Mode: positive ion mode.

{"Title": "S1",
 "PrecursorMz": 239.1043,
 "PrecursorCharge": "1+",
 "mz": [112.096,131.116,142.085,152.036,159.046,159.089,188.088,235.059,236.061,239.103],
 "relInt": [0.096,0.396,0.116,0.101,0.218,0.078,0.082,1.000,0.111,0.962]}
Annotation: Ion formula C8H19N2O4S+; adduct and structure open. It comes off at 572 s. Collision energy 17.

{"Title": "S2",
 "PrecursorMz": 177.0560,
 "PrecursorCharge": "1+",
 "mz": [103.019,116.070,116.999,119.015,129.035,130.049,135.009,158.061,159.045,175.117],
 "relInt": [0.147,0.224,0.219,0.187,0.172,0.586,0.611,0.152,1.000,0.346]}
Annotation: Likely iron adduct ion: FeC6H17O2+. It comes off at 572 s. Collision energy 11.7.

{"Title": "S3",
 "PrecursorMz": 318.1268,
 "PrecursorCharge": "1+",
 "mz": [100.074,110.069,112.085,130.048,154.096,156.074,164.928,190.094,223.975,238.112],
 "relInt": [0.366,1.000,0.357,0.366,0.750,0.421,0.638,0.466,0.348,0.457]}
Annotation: Mass differences fit C6H10O5 to 156.074. Fragments with one fitting formula: 154.096 C7H12N3O+, 130.048 C5H8NO3+. No formula scored well. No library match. It comes off at 573 s. Collision energy 23.

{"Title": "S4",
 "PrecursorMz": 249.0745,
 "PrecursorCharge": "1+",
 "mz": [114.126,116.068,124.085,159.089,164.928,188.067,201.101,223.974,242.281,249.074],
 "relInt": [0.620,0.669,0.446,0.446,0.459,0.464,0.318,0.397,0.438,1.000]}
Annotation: Fragments with one fitting formula: 124.085 C6H10N3+. No formula scored well. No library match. It comes off at 575 s. Collision energy 17.

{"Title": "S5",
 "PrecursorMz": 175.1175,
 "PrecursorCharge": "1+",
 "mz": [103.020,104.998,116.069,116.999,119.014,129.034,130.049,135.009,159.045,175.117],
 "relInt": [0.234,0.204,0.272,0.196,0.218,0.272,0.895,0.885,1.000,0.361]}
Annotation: Best ion formula, uncertain: C6H15N4O2+. Much of the strong signal is not assigned to this ion. It comes off at 575 s. Collision energy 12.

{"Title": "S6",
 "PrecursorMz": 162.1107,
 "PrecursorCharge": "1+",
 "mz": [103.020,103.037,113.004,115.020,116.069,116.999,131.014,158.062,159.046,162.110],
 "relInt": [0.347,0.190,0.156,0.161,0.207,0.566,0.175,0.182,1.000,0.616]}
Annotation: Mass differences fit C2H6O to 116.069, C3H9N to 103.037. Fragments with one fitting formula: 116.069 C5H10NO2+. No formula scored well. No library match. It comes off at 576 s. Collision energy 10.5.

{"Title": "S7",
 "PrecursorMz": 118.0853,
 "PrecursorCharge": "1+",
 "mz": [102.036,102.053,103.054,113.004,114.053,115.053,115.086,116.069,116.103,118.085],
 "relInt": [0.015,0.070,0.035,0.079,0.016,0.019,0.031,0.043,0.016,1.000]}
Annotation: Ion formula C5H12NO2+; adduct and structure open. It comes off at 576 s. Collision energy 7.

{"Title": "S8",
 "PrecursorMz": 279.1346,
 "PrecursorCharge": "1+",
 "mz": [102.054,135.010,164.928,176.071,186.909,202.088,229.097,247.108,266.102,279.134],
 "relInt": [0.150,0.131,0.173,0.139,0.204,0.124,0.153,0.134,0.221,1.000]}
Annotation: Mass differences fit CH4O to 247.108. Fragments with one fitting formula: 102.054 C4H8NO2+. No formula scored well. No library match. It comes off at 577 s. Collision energy 20.

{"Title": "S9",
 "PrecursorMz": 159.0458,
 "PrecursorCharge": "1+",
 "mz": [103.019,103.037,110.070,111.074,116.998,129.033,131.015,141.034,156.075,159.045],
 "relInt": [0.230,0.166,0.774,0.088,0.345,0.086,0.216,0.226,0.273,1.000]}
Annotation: Mass differences fit H2O to 141.034, C2H4 to 131.015, C3H6 to 116.998. Fragments with one fitting formula: 110.070 C5H8N3+. Commonly read as 110.070 (histidine immonium), though other structures fit. No formula scored well. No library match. It comes off at 579 s. Collision energy 10.

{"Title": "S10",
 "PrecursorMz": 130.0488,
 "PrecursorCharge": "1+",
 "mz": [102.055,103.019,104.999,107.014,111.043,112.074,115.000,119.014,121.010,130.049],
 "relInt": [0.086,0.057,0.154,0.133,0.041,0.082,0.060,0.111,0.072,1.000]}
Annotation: Best ion formula, uncertain: C5H8NO3+. A better scan would help confirm this. It comes off at 579 s. Collision energy 8.

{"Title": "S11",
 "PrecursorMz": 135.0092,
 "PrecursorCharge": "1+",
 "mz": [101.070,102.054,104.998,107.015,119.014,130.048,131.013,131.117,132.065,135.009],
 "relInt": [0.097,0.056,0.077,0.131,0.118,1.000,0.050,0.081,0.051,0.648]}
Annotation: Mass differences fit CO to 107.015. No formula scored well. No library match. It comes off at 579 s. Collision energy 8.

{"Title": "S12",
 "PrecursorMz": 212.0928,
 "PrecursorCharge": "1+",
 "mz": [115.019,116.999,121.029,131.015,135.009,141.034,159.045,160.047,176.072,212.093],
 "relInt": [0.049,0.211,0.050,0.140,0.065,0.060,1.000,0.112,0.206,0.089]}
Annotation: Mass differences fit 2 H2O to 176.072. Tentative formulas, best first: C7H18NO4S+ (score 0.43, explains 45%). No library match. It comes off at 579 s. Collision energy 14.5.

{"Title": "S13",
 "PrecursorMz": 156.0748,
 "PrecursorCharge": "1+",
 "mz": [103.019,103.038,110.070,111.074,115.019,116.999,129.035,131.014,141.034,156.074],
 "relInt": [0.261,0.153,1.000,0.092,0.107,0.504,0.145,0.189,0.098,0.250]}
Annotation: [M+H]+ of C6H9N3O2: histidine, NC(Cc1c[nH]cn1)C(=O)O. It comes off at 580 s. Collision energy 10.

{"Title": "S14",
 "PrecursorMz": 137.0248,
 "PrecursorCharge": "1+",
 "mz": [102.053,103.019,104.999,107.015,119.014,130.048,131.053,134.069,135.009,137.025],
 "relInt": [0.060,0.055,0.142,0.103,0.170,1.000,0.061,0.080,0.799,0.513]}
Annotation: Mass differences fit H2O to 119.014, CH2O to 107.015, CH4O to 104.999. No formula scored well. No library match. It comes off at 580 s. Collision energy 8.5.

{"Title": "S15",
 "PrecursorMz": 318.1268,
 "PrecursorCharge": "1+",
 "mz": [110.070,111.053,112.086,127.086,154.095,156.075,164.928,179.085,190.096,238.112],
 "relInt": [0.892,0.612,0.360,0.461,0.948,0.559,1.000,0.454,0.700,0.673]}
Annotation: Mass differences fit C6H10O5 to 156.075. Fragments with one fitting formula: 156.075 C6H10N3O2+, 127.086 C6H11N2O+, 112.086 C5H10N3+, 110.070 C5H8N3+. Commonly read as 110.070 (histidine immonium), though other structures fit. No formula scored well. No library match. It comes off at 581 s. Collision energy 23.

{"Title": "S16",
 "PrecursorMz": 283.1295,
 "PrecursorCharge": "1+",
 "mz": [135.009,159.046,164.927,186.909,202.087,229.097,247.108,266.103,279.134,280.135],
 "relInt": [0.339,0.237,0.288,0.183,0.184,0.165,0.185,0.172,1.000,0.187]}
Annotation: Reads as metal adduct ion. It comes off at 583 s. Collision energy 20.

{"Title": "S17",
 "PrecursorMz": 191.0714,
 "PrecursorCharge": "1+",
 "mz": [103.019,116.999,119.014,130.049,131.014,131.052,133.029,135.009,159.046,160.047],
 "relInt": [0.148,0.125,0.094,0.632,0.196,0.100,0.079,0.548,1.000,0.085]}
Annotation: Likely iron adduct ion: FeC7H19O2+. It comes off at 584 s. Collision energy 13.

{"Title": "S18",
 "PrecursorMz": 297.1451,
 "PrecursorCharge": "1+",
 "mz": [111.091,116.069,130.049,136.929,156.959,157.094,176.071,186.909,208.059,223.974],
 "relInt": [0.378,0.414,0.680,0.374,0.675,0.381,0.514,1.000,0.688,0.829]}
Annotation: Fragments with one fitting formula: 130.049 C5H8NO3+, 116.069 C5H10NO2+, 111.091 C6H11N2+. No formula scored well. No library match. It comes off at 584 s. Collision energy 21.

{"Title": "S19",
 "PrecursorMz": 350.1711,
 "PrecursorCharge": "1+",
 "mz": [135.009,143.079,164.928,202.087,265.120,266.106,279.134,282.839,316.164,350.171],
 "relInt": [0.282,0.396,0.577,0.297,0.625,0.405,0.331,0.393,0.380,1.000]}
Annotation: Fragments with one fitting formula: 143.079 C6H11N2O2+. No formula scored well. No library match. It comes off at 585 s. Collision energy 26.

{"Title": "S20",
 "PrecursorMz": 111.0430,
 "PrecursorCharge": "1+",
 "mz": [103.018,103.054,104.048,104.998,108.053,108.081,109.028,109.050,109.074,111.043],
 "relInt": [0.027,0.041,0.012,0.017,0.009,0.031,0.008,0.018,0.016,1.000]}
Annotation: Best ion formula, uncertain: C6H7O2+. Possibly formed in the source. It comes off at 586 s. Collision energy 6.

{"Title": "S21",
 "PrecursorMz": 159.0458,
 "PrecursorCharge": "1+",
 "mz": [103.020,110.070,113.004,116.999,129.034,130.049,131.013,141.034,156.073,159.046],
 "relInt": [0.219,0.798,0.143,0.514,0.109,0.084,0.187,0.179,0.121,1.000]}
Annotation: Best ion formula, uncertain: C7H11O2S+. Possibly formed in the source. It comes off at 588 s. Collision energy 10.

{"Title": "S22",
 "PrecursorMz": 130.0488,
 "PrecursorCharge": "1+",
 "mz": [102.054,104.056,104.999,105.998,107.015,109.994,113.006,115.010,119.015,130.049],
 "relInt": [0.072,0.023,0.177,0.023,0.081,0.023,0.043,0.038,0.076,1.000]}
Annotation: Best ion formula, uncertain: C5H8NO3+. A better scan would help confirm this. It comes off at 588 s. Collision energy 8.

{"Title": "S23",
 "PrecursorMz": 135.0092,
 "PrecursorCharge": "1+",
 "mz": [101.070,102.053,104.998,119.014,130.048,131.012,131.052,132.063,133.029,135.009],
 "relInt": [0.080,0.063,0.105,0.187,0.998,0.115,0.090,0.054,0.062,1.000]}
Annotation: Mass differences fit CH2O to 104.998. No formula scored well. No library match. It comes off at 588 s. Collision energy 8.

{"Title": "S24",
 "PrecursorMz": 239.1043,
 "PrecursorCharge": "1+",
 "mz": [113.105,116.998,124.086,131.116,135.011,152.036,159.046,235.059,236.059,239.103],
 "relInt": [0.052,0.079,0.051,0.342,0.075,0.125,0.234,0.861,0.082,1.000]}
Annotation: Best ion formula, uncertain: C8H19N2O4S+. A better scan would help confirm this. It comes off at 589 s. Collision energy 17.

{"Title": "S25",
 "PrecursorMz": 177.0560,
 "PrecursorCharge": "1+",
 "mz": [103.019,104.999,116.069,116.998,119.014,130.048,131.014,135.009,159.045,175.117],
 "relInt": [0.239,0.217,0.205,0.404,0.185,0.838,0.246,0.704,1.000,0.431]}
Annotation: Likely iron adduct ion: FeC6H17O2+. It comes off at 589 s. Collision energy 11.7.

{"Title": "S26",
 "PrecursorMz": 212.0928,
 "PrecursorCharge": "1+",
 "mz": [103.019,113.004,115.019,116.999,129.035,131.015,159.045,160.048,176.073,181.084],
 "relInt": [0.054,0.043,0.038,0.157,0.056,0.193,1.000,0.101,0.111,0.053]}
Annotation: Mass differences fit 2 H2O to 176.073. Tentative formulas, best first: C7H18NO4S+ (score 0.54, explains 63%). Assuming C7H18NO4S+: fragments: 176.073 C7H14NO2S+, 159.045 C7H11O2S+, 131.015 C5H7O2S+, 129.035 C6H9OS+, 116.999 C4H5O2S+, 113.004 C5H5OS+. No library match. It comes off at 589 s. Collision energy 14.5.

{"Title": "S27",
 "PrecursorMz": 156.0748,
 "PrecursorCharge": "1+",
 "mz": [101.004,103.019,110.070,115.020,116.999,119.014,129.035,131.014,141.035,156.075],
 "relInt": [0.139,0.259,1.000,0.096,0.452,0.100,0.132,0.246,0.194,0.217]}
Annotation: [M+H]+ of C6H9N3O2: histidine, NC(Cc1c[nH]cn1)C(=O)O. Much of the strong signal is not assigned to this ion. It comes off at 589 s. Collision energy 10.

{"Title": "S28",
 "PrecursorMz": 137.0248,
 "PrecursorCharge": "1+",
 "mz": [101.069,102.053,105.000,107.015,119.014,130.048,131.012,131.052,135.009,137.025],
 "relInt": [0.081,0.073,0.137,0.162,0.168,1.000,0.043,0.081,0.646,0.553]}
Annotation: Mass differences fit H2O to 119.014, CH2O to 107.015, CH4O to 105.000. No formula scored well. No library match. It comes off at 589 s. Collision energy 8.5.

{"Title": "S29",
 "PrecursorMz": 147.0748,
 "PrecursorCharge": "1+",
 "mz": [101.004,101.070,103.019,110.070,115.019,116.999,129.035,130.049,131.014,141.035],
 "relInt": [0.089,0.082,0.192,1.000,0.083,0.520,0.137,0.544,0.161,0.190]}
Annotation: Best ion formula, uncertain: C5H11N2O3+. The call may need more than this one scan. Much of the strong signal is not assigned to this ion. It comes off at 590 s. Collision energy 9.3.

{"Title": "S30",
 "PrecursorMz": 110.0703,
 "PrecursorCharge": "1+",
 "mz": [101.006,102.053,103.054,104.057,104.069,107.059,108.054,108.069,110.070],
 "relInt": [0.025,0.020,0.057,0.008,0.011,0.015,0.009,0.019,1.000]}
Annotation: Ion formula C5H8N3+; adduct and structure open. Possibly formed in the source. It comes off at 592 s. Collision energy 6.

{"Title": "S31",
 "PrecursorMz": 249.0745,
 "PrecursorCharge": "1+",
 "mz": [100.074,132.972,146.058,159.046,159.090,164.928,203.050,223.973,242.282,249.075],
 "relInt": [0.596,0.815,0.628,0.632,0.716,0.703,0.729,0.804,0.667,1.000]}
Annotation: No formula scored well. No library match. It comes off at 592 s. Collision energy 17.

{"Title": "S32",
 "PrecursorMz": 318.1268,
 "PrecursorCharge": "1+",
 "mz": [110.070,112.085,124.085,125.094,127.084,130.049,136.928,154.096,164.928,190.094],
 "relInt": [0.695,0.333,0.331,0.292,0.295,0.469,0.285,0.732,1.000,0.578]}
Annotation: Fragments with one fitting formula: 154.096 C7H12N3O+, 130.049 C5H8NO3+, 124.085 C6H10N3+, 112.085 C5H10N3+, 110.070 C5H8N3+. Commonly read as 110.070 (histidine immonium), though other structures fit. No formula scored well. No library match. It comes off at 592 s. Collision energy 23.

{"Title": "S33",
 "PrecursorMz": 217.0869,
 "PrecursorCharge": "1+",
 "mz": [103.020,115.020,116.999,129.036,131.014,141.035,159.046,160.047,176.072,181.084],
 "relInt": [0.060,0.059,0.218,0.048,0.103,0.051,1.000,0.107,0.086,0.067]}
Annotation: Tentative formulas, best first: C10H17O3S+ (score 0.32, explains 58%). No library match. It comes off at 593 s. Collision energy 14.9.

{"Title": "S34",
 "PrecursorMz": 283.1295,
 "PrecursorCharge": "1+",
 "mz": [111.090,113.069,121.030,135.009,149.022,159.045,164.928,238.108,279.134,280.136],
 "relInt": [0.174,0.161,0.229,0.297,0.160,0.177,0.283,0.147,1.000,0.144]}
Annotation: Reads as metal adduct ion. It comes off at 593 s. Collision energy 20.

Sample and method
Species: Homo sapiens
MS platform: Agilent 6550 QTOF
This injection: material: follicular fluid; method: HILIC positive mode; clinical group: unexplained infertility; sample source: Follicular fluid; fertility status: UI
Dataset: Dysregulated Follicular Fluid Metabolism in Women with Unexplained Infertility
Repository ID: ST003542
